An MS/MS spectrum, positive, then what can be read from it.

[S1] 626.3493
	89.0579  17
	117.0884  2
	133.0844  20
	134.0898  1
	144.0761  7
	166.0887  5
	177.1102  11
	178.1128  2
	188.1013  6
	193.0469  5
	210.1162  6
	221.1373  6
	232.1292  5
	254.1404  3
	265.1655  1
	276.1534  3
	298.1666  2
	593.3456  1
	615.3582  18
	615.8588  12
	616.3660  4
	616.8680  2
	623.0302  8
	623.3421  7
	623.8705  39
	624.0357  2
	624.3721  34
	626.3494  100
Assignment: Best ion formula, uncertain: C30H53NNaO11+. This ion alone may not settle the call. It comes off at 224 s.

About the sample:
Organism or sample type: Homo sapiens
MS platform: maXis
Preparation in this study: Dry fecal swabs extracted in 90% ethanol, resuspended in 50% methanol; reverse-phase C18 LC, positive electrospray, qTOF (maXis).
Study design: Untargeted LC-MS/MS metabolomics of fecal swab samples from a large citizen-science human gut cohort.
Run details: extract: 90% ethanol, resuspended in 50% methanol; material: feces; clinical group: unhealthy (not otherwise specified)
Project: AmericanGut3K dataset
